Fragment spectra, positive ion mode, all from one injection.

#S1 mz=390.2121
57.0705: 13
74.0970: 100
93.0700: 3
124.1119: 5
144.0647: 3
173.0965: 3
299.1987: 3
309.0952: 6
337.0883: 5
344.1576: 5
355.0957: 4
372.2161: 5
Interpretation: Low-mass fragments fit 74.0970 C4H12N+, 57.0705 C4H9+. Ranked ion formulas (unconfirmed): C18H32NO8+, score 0.63. Retention time: 166 s.

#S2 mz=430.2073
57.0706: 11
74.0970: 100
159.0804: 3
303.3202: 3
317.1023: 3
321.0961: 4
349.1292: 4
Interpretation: Low-mass fragments fit 74.0970 C4H12N+. Ranked ion formulas (unconfirmed): C20H32NO9+, score 0.46. Retention time: 161 s.

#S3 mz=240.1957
58.0658: 19 C3H8N+
84.0813: 43 C5H10N+
84.9602: 2
110.0969: 4 C7H12N+
138.0915: 2 C8H12NO+
180.0653: 2
194.0808: 2
195.1491: 12
208.0599: 1
208.0968: 1
222.0754: 3
240.1957: 100 C14H26NO2+ precursor
Interpretation: Best ion formula, uncertain: C14H26NO2+. (p = 0.63). Retention time: 180 s.

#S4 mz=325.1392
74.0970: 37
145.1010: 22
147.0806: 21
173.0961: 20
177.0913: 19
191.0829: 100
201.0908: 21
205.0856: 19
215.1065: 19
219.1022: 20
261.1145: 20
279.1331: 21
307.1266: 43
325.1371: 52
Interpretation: Low-mass fragments fit 173.0961 C12H13O+, 147.0806 C10H11O+, 74.0970 C4H12N+. Retention time: 184 s.

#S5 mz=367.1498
74.0970: 50 C4H12N+
159.0807: 17 C11H11O+
164.0716: 17 C9H10NO2+
173.0968: 18 C12H13O+
187.0762: 18 C12H11O2+
189.0917: 19 C12H13O2+
215.1075: 18 C14H15O2+
233.1288: 100 C13H17N2O2+
275.0956: 16
303.1287: 24
321.1435: 20
335.1217: 26
349.1397: 40 C17H21N2O6+ (H2O lost)
367.1472: 34 C17H23N2O7+ precursor
Interpretation: Best ion formula, uncertain: C17H23N2O7+. Another ion of the same compound would help confirm this. (p = 0.69). Retention time: 155 s.

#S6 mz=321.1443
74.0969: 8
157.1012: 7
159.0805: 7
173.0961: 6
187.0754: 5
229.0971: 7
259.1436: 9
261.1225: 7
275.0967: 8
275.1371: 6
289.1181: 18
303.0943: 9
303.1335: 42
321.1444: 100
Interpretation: Likely formula C16H20N2O5 ([M+H]+, ion C16H21N2O5+). Retention time: 134 s.

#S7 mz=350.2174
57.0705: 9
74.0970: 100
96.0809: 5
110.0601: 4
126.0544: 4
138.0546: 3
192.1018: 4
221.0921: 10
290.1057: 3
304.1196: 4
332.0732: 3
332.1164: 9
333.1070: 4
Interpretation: Ranked ion formulas (unconfirmed): C16H32NO7+, score 0.56. If C16H32NO7+: assigned ions: 192.1018 C11H14NO2+, 57.0705 C4H9+. Retention time: 125 s.

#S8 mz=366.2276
74.0971: 20 C4H12N+
109.0651: 2 C7H9O+
127.0390: 2 C6H7O3+
136.1120: 2 C9H14N+
138.1275: 6 C9H16N+
150.1274: 3 C10H16N+
151.1356: 6
218.0818: 2
218.8110: 6
306.0973: 2
320.1151: 3
348.1096: 4
348.2173: 4 C20H30NO4+ (H2O lost)
366.2305: 100 C20H32NO5+ precursor
Interpretation: Best ion formula, uncertain: C20H32NO5+. (p = 0.87). Retention time: 151 s.

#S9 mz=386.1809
57.0706: 12 C4H9+
74.0970: 100 C4H12N+
217.0859: 4
220.0114: 7
234.0769: 3
305.1026: 4
305.1375: 4
323.1118: 4
333.0950: 4
351.1083: 6
369.0440: 4
386.1830: 4 C18H28NO8+ precursor
Interpretation: Best ion formula, uncertain: C18H28NO8+. (p = 0.90). Retention time: 192 s.

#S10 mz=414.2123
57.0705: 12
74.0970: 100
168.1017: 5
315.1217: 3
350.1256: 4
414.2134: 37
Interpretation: Low-mass fragments fit 74.0970 C4H12N+, 57.0705 C4H9+. Retention time: 159 s.

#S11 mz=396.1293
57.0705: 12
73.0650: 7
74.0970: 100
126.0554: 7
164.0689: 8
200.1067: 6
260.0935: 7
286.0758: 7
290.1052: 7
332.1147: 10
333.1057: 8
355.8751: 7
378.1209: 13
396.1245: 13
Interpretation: Precursor loses H2O to 378.1209, CH2O2 + H2O to 332.1147. Low-mass fragments fit 126.0554 C6H8NO2+, 74.0970 C4H12N+, 73.0650 C4H9O+, 57.0705 C4H9+. Retention time: 124 s.

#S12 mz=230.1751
56.0503: 6 C3H6N+
69.0343: 5 C4H5O+
81.0703: 6 C6H9+
100.0758: 7 C5H10NO+
110.0602: 9 C6H8NO+
121.1016: 16 C9H13+
135.1171: 10 C10H15+ (C2H9NO3 lost)
145.1015: 6 C11H13+ (CH11NO3 lost)
163.1117: 8 C11H15O+ (CH9NO2 lost)
180.1380: 9 C11H18NO+ (CH6O2 lost)
182.1534: 5
212.1637: 16
218.1929: 12
230.1754: 100 C12H24NO3+ precursor
Interpretation: Ion formula C12H24NO3+; adduct and structure open. (p = 0.99). Retention time: 129 s.

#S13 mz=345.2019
57.0705: 8 C4H9+
69.0339: 7 C4H5O+
72.0813: 6 C4H10N+
74.0971: 100 C4H12N+
75.1005: 7
107.0495: 7 C7H7O+
111.0437: 6 C6H7O2+
135.0797: 7
149.0598: 7 C9H9O2+
152.0697: 7
173.0959: 8 C12H13O+
178.0503: 9 C9H8NO3+
218.9666: 11
218.9927: 17
Interpretation: Best ion formula, uncertain: C16H29N2O6+. (p = 0.58). Retention time: 129 s.

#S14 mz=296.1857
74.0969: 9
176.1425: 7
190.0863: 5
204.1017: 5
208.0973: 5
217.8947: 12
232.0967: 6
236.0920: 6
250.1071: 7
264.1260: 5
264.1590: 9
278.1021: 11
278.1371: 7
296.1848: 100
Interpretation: Best ion formula, uncertain: C16H26NO4+. Retention time: 165 s.

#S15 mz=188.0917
68.0502: 5 C4H6N+
82.0293: 6 C4H4NO+
86.0606: 27 C4H8NO+
96.0449: 22 C5H6NO+ (C3H8O3 lost)
114.0553: 44 C5H8NO2+ (C3H6O2 lost)
128.0708: 100 C6H10NO2+ (C2H4O2 lost)
146.0812: 74 C6H12NO3+ (C2H2O lost)
156.0656: 28 C7H10NO3+ (CH4O lost)
188.0916: 7 C8H14NO4+ precursor
Interpretation: Ion formula C8H14NO4+; adduct and structure open. A better scan would help confirm this. (p = 0.98). Retention time: 127 s.

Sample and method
Source given for the study: environmental samples
Mass spectrometer: Q Exactive
Preparation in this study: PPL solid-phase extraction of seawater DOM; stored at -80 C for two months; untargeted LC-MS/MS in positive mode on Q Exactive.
Method: LC-MS/MS positive mode, Q Exactive
Setting: CTD cast seawater
Material: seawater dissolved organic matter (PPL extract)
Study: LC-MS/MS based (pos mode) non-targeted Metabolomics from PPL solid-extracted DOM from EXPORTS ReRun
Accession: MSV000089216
